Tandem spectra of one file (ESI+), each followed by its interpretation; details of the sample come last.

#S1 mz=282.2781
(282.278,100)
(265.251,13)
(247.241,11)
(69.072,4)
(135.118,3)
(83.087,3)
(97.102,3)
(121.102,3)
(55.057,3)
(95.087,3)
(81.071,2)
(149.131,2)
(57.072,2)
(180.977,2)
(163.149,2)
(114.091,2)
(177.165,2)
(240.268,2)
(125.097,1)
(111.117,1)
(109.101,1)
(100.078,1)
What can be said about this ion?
C18H36NO+; most likely C18H35NO as [M+H]+. No structure assigned. Estimated probability 0.87. Retention 164 s.
Peak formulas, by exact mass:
97.102 C7H13+ (loss of C11H23NO)
109.101 C8H13+ (loss of C10H23NO)
111.117 C8H15+ (loss of C10H21NO)
114.091 C6H12NO+ (loss of C12H24)
121.102 C9H13+ (loss of C9H23NO)
125.097 C8H13O+ (loss of C10H23N)
240.268 C16H34N+ (loss of C2H2O)
247.241 C18H31+ (loss of H2O + NH3)
265.251 C18H33O+ (loss of NH3)
282.278 C18H36NO+ (precursor)

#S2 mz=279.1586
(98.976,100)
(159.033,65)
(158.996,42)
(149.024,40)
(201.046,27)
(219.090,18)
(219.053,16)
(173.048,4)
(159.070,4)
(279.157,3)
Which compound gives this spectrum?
Probably not a sample metabolite as such: calcium adduct ion, CaC10H27N2O4+. Estimated probability 0.73. Retention 184 s.

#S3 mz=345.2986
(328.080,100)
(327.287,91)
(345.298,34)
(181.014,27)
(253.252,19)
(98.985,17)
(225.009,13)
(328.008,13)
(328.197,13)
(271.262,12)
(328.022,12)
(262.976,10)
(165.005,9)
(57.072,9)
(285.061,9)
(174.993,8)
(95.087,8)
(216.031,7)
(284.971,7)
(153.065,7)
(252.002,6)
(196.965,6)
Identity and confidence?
Composition C20H41O4+; not identified further. A better scan would help confirm this. Much of the strong signal is not assigned to this ion. Retention 187 s.

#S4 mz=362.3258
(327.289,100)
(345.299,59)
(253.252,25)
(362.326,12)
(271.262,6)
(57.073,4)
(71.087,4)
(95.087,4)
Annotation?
Likely the lipid MG 17:0 (C20H40O4, [M+NH4]+). Estimated probability 0.83. Retention 189 s.
Peak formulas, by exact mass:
253.252 C17H33O+ (loss of C3H11NO3)
271.262 C17H35O2+ (loss of C3H9NO2)
327.289 C20H39O3+ (loss of H2O + NH3)
345.299 C20H41O4+ (loss of NH3)
362.326 C20H44NO4+ (precursor)

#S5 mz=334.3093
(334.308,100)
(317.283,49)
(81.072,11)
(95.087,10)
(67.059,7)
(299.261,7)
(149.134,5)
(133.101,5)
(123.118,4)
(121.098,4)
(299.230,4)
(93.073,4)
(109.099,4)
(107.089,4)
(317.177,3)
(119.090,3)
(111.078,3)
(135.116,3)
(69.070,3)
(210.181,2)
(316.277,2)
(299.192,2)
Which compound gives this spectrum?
Precursor loses NH3 to 317.283. Ranked ion formulas (unconfirmed): C22H40NO+ (score 0.65, explains 36%). If right, neutral C22H39NO, [M+H]+. If C22H40NO+: fragments: 317.283 C22H37O+, 135.116 C10H15+, 133.101 C10H13+, 69.070 C5H9+. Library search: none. Retention 196 s.

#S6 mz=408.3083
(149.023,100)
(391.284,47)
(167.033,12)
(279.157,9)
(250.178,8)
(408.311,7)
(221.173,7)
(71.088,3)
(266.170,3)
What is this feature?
C24H42NO4+; most likely C24H38O4 as [M+NH4]+. No structure assigned. Estimated probability 0.87. Retention 197 s.
Peak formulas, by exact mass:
149.023 C8H5O3+
167.033 C8H7O4+
221.173 C11H25O4+ (loss of C13H17N)
279.157 C16H23O4+ (loss of C8H19N)
391.284 C24H39O4+ (loss of NH3)
408.311 C24H42NO4+ (precursor)
Candidates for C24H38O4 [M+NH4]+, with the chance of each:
Bis(2-ethylhexyl) terephthalate, CCCCC(CC)COC(=O)c1ccc(C(=O)OCC(CC)CCCC)cc1 0.30
bis(2-ethylhexyl) benzene-1,3-dicarboxylate, CCCCC(CC)COC(=O)c1cccc(C(=O)OCC(CC)CCCC)c1 0.09
dioctyl benzene-1,4-dicarboxylate, CCCCCCCCOC(=O)c1ccc(C(=O)OCCCCCCCC)cc1 0.06
bis(6-methylheptyl) benzene-1,3-dicarboxylate, CC(C)CCCCCOC(=O)c1cccc(C(=O)OCCCCCC(C)C)c1 0.04
dioctyl benzene-1,3-dicarboxylate, CCCCCCCCOC(=O)c1cccc(C(=O)OCCCCCCCC)c1 0.04
something else 0.47

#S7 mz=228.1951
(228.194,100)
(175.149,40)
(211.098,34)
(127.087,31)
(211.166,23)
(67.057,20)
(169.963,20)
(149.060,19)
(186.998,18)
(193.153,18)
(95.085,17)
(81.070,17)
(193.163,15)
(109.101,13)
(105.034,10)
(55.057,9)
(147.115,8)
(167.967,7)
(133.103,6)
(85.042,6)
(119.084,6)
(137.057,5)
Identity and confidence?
Composition C13H26NO2+; not identified further. A better scan would help confirm this. Retention 203 s.

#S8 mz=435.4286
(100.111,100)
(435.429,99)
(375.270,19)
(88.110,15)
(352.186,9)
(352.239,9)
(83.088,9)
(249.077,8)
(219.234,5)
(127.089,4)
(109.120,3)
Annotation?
Best ion formula, uncertain: C28H55N2O+. A better scan would help confirm this. Estimated probability 0.65. Retention 233 s.
Peak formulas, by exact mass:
100.111 C6H14N+
435.429 C28H55N2O+ (precursor)

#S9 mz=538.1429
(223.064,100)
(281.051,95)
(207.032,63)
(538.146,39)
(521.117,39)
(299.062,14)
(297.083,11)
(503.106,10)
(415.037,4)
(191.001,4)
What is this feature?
Precursor loses NH3 to 521.117, H2O + NH3 to 503.106. No confident formula. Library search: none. Retention 267 s.

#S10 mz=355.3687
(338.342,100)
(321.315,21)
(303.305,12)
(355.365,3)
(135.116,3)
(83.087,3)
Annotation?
Best ion formula, uncertain: C22H47N2O+. Estimated probability 0.81. Retention 271 s.
Peak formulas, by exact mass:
338.342 C22H44NO+ (loss of NH3)
355.365 C22H47N2O+ (precursor)

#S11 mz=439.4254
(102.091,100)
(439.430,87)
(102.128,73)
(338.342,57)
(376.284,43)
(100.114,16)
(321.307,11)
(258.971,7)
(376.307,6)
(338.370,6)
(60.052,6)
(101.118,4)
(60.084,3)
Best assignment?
By mass alone: 102.128 C6H16N+. Ranked ion formulas (unconfirmed): C27H55N2O2+ (score 0.43, explains 44%). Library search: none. Retention 272 s.

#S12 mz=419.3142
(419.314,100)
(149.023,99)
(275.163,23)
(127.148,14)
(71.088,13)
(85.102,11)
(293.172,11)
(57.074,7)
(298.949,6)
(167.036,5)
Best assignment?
Best ion formula, uncertain: C26H43O4+. This ion alone may not settle the call. Estimated probability 0.83. Retention 297 s.
Peak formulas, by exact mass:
85.102 C6H13+
127.148 C9H19+
149.023 C8H5O3+
275.163 C17H23O3+ (loss of C9H20O)
419.314 C26H43O4+ (precursor)

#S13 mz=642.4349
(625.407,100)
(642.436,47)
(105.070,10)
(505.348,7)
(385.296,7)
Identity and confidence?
Best ion formula, uncertain: C38H60NO7+. Estimated probability 0.51. Retention 299 s.
Peak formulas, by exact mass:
105.070 C8H9+
385.296 C22H41O5+
625.407 C38H57O7+ (loss of NH3)
642.436 C38H60NO7+ (precursor)
Candidates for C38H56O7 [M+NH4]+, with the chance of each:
CCCCCCCCCCCCCCCC(=O)OCC(O)C1OC(c2ccc(C)cc2)OC2COC(c3ccc(C)cc3)OC21 (in silico) 0.10
something else 0.90

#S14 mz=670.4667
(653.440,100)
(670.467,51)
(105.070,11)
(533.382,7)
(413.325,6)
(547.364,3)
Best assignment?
Best ion formula, uncertain: C40H64NO7+. Estimated probability 0.71. Retention 346 s.
Peak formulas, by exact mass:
105.070 C8H9+
413.325 C24H45O5+
533.382 C32H53O6+ (loss of C8H11NO)
653.440 C40H61O7+ (loss of NH3)
670.467 C40H64NO7+ (precursor)

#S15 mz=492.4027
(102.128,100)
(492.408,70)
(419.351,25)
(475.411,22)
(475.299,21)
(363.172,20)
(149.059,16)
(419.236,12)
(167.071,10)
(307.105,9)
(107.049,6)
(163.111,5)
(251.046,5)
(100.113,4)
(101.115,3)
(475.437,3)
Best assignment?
Ranked ion formulas (unconfirmed): C30H54NO4+ (score 0.53, explains 46%). If right, neutral C30H53NO4, [M+H]+. If C30H54NO4+: assigned ions: 419.351 C27H47O3+, 167.071 C9H11O3+, 163.111 C11H15O+, 149.059 C9H9O2+, 107.049 C7H7O+, 102.128 C6H16N+. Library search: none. Retention 415 s.

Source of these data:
Organism listed for the study: Homo sapiens
Data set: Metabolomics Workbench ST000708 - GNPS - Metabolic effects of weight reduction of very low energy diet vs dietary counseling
